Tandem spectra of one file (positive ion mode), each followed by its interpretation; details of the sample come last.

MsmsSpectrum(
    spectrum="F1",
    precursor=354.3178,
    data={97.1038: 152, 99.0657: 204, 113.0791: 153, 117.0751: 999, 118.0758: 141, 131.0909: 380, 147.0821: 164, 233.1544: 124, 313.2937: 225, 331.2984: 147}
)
Formula: undetermined. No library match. Elutes at 396 s.

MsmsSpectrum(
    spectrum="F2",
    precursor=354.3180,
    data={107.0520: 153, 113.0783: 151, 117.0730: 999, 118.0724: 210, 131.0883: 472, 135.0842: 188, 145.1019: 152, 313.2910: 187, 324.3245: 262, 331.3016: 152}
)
Low-mass fragments fit 145.1019 C11H13+. Formula: undetermined. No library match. Elutes at 399 s.

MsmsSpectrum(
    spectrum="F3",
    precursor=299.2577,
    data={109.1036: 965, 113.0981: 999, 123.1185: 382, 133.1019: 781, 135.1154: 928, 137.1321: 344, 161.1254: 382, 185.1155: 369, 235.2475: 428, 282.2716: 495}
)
The ion is C18H35O3+. Elutes at 402 s.

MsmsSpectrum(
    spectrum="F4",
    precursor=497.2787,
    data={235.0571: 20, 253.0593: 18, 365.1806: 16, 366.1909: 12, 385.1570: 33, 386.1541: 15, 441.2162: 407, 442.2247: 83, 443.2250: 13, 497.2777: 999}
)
Tentatively Cc1c(C)c(S(=O)(=O)NC(N)=NCCCC(N)C(=O)OC(C)(C)C)c(C)c2c1OC(C)(C)CC2 (C24H40N4O5S, [M+H]+). A better scan would help confirm this. Confidence 0.54. Elutes at 419 s.
Chance of each structure for C24H40N4O5S [M+H]+: Cc1c(C)c(S(=O)(=O)NC(N)=NCCCC(N)C(=O)OC(C)(C)C)c(C)c2c1OC(C)(C)CC2 (0.54); none of these (0.46)
Peaks: 235.0571: C16H11S+; 385.1570: C16H25N4O5S+; 441.2162: C20H33N4O5S+ (loss of C4H8); 442.2247: C20H34N4O5S+•; 497.2777: C24H41N4O5S+ precursor

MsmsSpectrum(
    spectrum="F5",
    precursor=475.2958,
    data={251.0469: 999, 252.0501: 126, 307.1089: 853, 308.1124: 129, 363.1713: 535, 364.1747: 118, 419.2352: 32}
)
C28H44O4P+; most likely C28H43O4P as [M+H]+. No structure assigned. Class: Organic phosphoric acids and derivatives. Confidence 0.90. Elutes at 420 s.
Chance of each structure for C28H43O4P [M+H]+: bis(2,4-ditert-butylphenyl) hydrogen phosphate, CC(C)(C)c1ccc(OP(=O)(O)Oc2ccc(C(C)(C)C)cc2C(C)(C)C)c(C(C)(C)C)c1 (0.30); bis(2,6-ditert-butylphenyl) hydrogen phosphate, CC(C)(C)c1cccc(C(C)(C)C)c1OP(=O)(O)Oc1c(C(C)(C)C)cccc1C(C)(C)C (0.07); CC(C)(C)CC(C)(C)c1ccc(OP(=O)(O)Oc2ccc(C(C)(C)CC(C)(C)C)cc2)cc1 (0.04); bis(3,5-ditert-butylphenyl) hydrogen phosphate, CC(C)(C)c1cc(OP(=O)(O)Oc2cc(C(C)(C)C)cc(C(C)(C)C)c2)cc(C(C)(C)C)c1 (0.03); none of these (0.56)
Peaks: 251.0469: C12H12O4P+; 307.1089: C16H20O4P+; 363.1713: C20H28O4P+

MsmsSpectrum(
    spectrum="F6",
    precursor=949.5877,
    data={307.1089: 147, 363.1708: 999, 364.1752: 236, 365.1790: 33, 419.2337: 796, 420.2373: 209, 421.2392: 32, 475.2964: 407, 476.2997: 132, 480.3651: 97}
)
Best ion formula, uncertain: C56H87O8P2+. Confidence 0.68. Elutes at 420 s.
Chance of each structure for C28H43O4P [2M+H]+: bis(2,4-ditert-butylphenyl) hydrogen phosphate, CC(C)(C)c1ccc(OP(=O)(O)Oc2ccc(C(C)(C)C)cc2C(C)(C)C)c(C(C)(C)C)c1 (0.30); none of these (0.70)

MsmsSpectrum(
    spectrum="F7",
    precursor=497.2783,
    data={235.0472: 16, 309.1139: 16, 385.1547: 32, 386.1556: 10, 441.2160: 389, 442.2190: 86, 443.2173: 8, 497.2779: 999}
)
Tentatively Cc1c(C)c(S(=O)(=O)NC(N)=NCCCC(N)C(=O)OC(C)(C)C)c(C)c2c1OC(C)(C)CC2 (C24H40N4O5S, [M+H]+). A better scan would help confirm this. Confidence 0.54. Elutes at 421 s.
Chance of each structure for C24H40N4O5S [M+H]+: Cc1c(C)c(S(=O)(=O)NC(N)=NCCCC(N)C(=O)OC(C)(C)C)c(C)c2c1OC(C)(C)CC2 (0.54); none of these (0.46)
Peaks: 235.0472: C9H7N4O4+; 385.1547: C16H25N4O5S+; 441.2160: C20H33N4O5S+ (loss of C4H8); 497.2779: C24H41N4O5S+ precursor

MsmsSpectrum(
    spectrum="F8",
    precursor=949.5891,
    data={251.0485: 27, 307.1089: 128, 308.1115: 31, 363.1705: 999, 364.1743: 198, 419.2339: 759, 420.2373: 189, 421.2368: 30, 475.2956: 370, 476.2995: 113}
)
Best ion formula, uncertain: C56H87O8P2+. Confidence 0.68. Elutes at 423 s.
Chance of each structure for C28H43O4P [2M+H]+: bis(2,4-ditert-butylphenyl) hydrogen phosphate, CC(C)(C)c1ccc(OP(=O)(O)Oc2ccc(C(C)(C)C)cc2C(C)(C)C)c(C(C)(C)C)c1 (0.30); none of these (0.70)
Peaks: 363.1705: C13H33O7P2+

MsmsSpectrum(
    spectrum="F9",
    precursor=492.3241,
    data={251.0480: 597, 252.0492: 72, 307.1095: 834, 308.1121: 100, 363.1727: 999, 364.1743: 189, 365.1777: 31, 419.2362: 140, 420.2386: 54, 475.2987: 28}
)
Tentatively bis(2,4-ditert-butylphenyl) hydrogen phosphate, CC(C)(C)c1ccc(OP(=O)(O)Oc2ccc(C(C)(C)C)cc2C(C)(C)C)c(C(C)(C)C)c1 (C28H43O4P, [M+NH4]+). Class: Organic phosphoric acids and derivatives. Confidence 0.63. Elutes at 424 s.
Chance of each structure for C28H43O4P [M+NH4]+: bis(2,4-ditert-butylphenyl) hydrogen phosphate, CC(C)(C)c1ccc(OP(=O)(O)Oc2ccc(C(C)(C)C)cc2C(C)(C)C)c(C(C)(C)C)c1 (0.63); bis(2,6-ditert-butylphenyl) hydrogen phosphate, CC(C)(C)c1cccc(C(C)(C)C)c1OP(=O)(O)Oc1c(C(C)(C)C)cccc1C(C)(C)C (0.04); bis(3,5-ditert-butylphenyl) hydrogen phosphate, CC(C)(C)c1cc(OP(=O)(O)Oc2cc(C(C)(C)C)cc(C(C)(C)C)c2)cc(C(C)(C)C)c1 (0.03); none of these (0.30)
Peaks: 251.0480: C12H12O4P+; 307.1095: C16H20O4P+; 363.1727: C20H28O4P+; 419.2362: C24H36O4P+ (loss of C4H11N)

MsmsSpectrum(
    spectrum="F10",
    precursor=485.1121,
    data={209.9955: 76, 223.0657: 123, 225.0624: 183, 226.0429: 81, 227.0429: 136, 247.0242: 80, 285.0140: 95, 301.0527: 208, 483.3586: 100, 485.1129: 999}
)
Best ion formula, uncertain: C23H21F3N2NaO3S+. Another ion of the same compound would help confirm this. Confidence 0.87. Elutes at 425 s.
Peaks: 225.0624: C9H9F3N2Na+; 301.0527: C14H12F3O2S+; 485.1129: C23H21F3N2NaO3S+ precursor

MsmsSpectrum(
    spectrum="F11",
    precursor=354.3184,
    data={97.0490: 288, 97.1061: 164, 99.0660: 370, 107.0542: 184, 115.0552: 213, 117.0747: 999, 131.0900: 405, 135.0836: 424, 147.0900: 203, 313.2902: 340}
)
Low-mass fragments fit 115.0552 C9H7+, 99.0660 C3H7N4+. Formula: undetermined. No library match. Elutes at 429 s.

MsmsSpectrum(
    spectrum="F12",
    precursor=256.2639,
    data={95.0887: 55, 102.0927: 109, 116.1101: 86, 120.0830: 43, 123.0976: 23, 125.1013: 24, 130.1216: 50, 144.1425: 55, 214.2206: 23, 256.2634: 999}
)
Best ion formula, uncertain: C16H34NO+. Elutes at 432 s.

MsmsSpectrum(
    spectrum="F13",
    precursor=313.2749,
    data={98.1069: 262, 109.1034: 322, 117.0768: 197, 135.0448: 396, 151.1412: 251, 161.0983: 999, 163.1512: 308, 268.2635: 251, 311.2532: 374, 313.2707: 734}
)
Reads as siloxane background ion. A better scan would help confirm this. Confidence 0.91. Elutes at 433 s.

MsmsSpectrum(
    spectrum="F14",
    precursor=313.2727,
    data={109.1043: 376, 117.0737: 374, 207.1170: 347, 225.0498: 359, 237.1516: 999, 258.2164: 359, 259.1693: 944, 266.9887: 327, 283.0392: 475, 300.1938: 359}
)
Reads as siloxane background ion. A better scan would help confirm this. Confidence 0.93. Elutes at 439 s.

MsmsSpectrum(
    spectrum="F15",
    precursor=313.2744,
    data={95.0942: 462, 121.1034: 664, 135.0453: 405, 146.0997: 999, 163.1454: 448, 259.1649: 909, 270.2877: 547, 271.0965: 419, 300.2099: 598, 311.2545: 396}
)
Reads as siloxane background ion. A better scan would help confirm this. Confidence 0.93. Elutes at 441 s.

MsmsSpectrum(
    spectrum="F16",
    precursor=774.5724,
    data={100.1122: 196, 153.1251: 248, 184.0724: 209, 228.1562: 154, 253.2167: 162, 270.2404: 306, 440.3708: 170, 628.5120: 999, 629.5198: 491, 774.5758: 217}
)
Tentatively Rhizoleucinoside, CCCCCCCC(CC(=O)NC(CO)CC(C)C)OC(=O)CC(CCCCCCC)OC(=O)CC(CCCCCCC)OC1OC(C)C(O)C(O)C1O or a related isomer (C42H79NO11, [M+H]+). Class: Fatty Acyls. Confidence 0.57. Elutes at 451 s.
Chance of each structure for C42H79NO11 [M+H]+: Rhizoleucinoside, CCCCCCCC(CC(=O)NC(CO)CC(C)C)OC(=O)CC(CCCCCCC)OC(=O)CC(CCCCCCC)OC1OC(C)C(O)C(O)C1O (0.57); none of these (0.43)
Peaks: 100.1122: C6H14N+; 184.0724: C9H12O4+•; 253.2167: C16H29O2+; 628.5120: C40H68O5+•; 629.5198: C40H69O5+; 774.5758: C42H80NO11+ precursor

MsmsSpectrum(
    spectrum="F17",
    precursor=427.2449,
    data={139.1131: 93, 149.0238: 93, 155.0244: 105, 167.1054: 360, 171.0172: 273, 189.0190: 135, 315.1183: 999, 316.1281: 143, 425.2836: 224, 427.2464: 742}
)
Best ion formula, uncertain: C24H36NaO5+. Elutes at 452 s.

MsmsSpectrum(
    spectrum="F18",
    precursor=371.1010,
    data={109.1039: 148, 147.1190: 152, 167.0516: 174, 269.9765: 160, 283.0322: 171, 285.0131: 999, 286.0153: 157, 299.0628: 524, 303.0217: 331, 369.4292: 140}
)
Reads as siloxane background ion. A better scan would help confirm this. Confidence 0.93. Elutes at 459 s.

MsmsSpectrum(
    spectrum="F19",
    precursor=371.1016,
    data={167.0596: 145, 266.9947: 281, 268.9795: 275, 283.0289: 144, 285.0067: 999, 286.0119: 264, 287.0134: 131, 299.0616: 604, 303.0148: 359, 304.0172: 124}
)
Reads as siloxane background ion. Confidence 0.95. Elutes at 460 s.

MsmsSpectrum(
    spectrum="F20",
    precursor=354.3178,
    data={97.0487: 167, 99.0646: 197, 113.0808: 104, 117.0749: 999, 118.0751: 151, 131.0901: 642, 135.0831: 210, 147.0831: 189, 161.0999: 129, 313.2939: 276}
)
Formula: undetermined. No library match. Elutes at 461 s.

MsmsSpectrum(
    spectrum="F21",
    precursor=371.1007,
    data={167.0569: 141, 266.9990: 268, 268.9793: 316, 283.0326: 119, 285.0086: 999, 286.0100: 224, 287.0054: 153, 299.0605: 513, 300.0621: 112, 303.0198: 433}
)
Reads as siloxane background ion. Confidence 0.95. Elutes at 462 s.

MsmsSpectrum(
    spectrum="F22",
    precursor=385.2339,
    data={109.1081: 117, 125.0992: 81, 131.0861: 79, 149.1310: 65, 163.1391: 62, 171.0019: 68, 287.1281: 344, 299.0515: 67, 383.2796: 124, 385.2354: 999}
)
Tentatively Diheptyl phthalate, CCCCCCCOC(=O)c1ccccc1C(=O)OCCCCCCC or a related isomer (C22H34O4, [M+Na]+). Elutes at 477 s.

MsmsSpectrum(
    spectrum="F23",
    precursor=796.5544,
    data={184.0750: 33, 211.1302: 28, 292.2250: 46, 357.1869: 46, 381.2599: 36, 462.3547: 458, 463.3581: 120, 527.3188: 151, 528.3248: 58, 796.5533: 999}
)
Tentatively Rhizoleucinoside, CCCCCCCC(CC(=O)NC(CO)CC(C)C)OC(=O)CC(CCCCCCC)OC(=O)CC(CCCCCCC)OC1OC(C)C(O)C(O)C1O or a related isomer (C42H79NO11, [M+Na]+). Class: Fatty Acyls. Confidence 0.65. Elutes at 479 s.
Chance of each structure for C42H79NO11 [M+Na]+: Rhizoleucinoside, CCCCCCCC(CC(=O)NC(CO)CC(C)C)OC(=O)CC(CCCCCCC)OC(=O)CC(CCCCCCC)OC1OC(C)C(O)C(O)C1O (0.65); none of these (0.35)
Peaks: 211.1302: C10H20NaO3+; 292.2250: C16H31NNaO2+; 357.1869: C25H25O2+; 462.3547: C26H49NNaO4+; 527.3188: C26H48NaO9+; 796.5533: C42H79NNaO11+ precursor

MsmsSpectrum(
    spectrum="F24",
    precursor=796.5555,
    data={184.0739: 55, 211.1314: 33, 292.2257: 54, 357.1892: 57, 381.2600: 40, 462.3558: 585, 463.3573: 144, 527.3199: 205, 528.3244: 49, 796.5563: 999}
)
Tentatively Rhizoleucinoside, CCCCCCCC(CC(=O)NC(CO)CC(C)C)OC(=O)CC(CCCCCCC)OC(=O)CC(CCCCCCC)OC1OC(C)C(O)C(O)C1O or a related isomer (C42H79NO11, [M+Na]+). Class: Fatty Acyls. Confidence 0.65. Elutes at 480 s.
Chance of each structure for C42H79NO11 [M+Na]+: Rhizoleucinoside, CCCCCCCC(CC(=O)NC(CO)CC(C)C)OC(=O)CC(CCCCCCC)OC(=O)CC(CCCCCCC)OC1OC(C)C(O)C(O)C1O (0.65); none of these (0.35)
Peaks: 211.1314: C10H20NaO3+; 292.2257: C16H31NNaO2+; 357.1892: C16H30NaO7+; 462.3558: C26H49NNaO4+; 796.5563: C42H79NNaO11+ precursor

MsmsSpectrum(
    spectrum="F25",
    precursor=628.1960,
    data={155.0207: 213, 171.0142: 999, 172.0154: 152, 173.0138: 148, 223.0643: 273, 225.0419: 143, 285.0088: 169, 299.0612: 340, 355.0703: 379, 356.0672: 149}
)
Reads as siloxane background ion. Confidence 0.95. Elutes at 488 s.

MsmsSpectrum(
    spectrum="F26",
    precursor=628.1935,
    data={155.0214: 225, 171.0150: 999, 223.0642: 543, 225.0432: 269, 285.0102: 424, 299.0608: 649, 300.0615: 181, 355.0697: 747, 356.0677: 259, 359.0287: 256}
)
Reads as siloxane background ion. Confidence 0.95. Elutes at 490 s.

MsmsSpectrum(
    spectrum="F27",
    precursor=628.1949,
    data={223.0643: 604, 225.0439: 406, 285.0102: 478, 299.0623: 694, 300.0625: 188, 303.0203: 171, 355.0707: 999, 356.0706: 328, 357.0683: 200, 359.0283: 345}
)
Reads as siloxane background ion. Confidence 0.95. Elutes at 492 s.

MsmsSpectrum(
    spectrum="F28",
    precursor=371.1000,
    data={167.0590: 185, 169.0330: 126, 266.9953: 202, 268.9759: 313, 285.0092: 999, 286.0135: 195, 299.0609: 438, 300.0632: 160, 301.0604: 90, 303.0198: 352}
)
Reads as siloxane background ion. Confidence 0.95. Elutes at 494 s.

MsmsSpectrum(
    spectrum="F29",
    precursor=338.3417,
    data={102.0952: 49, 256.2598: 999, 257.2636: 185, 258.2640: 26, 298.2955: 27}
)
The ion is C22H44NO+. A better scan would help confirm this. Much of the strong signal is not assigned to this ion. Elutes at 497 s.

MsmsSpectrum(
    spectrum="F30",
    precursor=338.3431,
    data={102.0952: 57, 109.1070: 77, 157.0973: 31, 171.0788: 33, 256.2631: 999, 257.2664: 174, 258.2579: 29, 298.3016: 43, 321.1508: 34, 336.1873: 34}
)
Tentatively N-cyclohexylhexadecanamide, CCCCCCCCCCCCCCCC(=O)NC1CCCCC1 or a related isomer (C22H43NO, [M+H]+). Class: Fatty Acyls. A better scan would help confirm this. Confidence 0.69. Elutes at 498 s.
Chance of each structure for C22H43NO [M+H]+: N-cyclohexylhexadecanamide, CCCCCCCCCCCCCCCC(=O)NC1CCCCC1 (0.69); none of these (0.31)
Peaks: 256.2631: C16H34NO+ (loss of C6H10)

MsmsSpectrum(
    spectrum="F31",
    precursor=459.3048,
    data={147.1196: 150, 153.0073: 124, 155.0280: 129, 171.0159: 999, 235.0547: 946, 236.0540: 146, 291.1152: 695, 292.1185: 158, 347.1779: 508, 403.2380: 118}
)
The ion is C28H44O3P+. A better scan would help confirm this. Elutes at 512 s.

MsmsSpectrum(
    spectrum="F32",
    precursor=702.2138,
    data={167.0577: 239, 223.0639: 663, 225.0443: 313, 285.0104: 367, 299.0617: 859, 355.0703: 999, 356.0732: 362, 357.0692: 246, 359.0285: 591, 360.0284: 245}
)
Reads as siloxane background ion. Confidence 0.95. Elutes at 515 s.

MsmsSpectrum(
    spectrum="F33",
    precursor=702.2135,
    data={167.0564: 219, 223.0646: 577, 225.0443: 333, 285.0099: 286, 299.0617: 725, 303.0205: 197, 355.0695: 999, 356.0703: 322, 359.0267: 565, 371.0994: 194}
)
Reads as siloxane background ion. Confidence 0.95. Elutes at 520 s.

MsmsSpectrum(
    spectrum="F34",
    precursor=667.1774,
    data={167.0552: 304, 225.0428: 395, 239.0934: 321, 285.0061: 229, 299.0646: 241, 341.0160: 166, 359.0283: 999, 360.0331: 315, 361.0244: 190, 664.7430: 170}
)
Reads as siloxane background ion. Confidence 0.95. Elutes at 520 s.

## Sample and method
Acquired on: maXis
This injection: run type: blank; method: C18 reversed phase, ESI positive, maXis Q-TOF
Title: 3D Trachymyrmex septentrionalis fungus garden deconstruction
